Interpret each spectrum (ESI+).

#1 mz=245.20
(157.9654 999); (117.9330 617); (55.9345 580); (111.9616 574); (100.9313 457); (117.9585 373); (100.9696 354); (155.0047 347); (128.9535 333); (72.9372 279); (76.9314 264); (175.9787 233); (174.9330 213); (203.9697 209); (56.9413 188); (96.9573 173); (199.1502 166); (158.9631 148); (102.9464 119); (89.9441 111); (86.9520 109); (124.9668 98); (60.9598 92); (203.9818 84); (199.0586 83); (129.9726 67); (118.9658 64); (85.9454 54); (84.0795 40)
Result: Likely inorganic or metal-containing ion. Observed at 2.5 min.

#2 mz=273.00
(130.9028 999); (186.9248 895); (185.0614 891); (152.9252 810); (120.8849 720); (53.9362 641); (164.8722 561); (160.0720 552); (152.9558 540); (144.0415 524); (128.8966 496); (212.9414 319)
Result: Likely inorganic or metal-containing ion. This scan alone may not settle the call. Observed at 2.5 min.

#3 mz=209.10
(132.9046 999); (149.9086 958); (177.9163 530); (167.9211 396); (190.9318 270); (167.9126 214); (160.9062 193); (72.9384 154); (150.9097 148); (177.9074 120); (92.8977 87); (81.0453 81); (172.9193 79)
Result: Likely inorganic or metal-containing ion. Observed at 2.5 min.

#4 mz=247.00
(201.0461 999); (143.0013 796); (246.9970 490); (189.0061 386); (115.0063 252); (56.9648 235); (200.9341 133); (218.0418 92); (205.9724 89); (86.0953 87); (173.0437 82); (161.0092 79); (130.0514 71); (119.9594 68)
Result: Likely inorganic or metal-containing ion. This scan alone may not settle the call. Observed at 2.5 min.

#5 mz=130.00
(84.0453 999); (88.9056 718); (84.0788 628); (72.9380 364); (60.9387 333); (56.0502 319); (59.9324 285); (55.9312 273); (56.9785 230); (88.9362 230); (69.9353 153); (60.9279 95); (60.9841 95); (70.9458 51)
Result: Likely inorganic or metal-containing ion. This scan alone may not settle the call. Observed at 2.4 min.

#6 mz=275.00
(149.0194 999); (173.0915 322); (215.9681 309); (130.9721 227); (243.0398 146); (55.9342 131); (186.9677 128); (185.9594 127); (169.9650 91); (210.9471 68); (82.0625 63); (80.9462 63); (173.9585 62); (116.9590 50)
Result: Likely inorganic or metal-containing ion. This scan alone may not settle the call. Observed at 2.5 min.

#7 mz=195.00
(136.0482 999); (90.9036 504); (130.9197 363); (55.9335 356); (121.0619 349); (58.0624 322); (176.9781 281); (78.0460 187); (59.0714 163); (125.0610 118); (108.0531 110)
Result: Likely inorganic or metal-containing ion. This scan alone may not settle the call. Observed at 2.5 min.

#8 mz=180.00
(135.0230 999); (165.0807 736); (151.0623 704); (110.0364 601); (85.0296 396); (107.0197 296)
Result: Likely inorganic or metal-containing ion. This scan alone may not settle the call. The spectrum may be mixed. Observed at 2.4 min.

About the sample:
Species: Mus musculus
Instrument: ABI Sciex 5600 TripleTOF
Treatment: none (chow diet)
Material: serum
Genotype: wild type
Run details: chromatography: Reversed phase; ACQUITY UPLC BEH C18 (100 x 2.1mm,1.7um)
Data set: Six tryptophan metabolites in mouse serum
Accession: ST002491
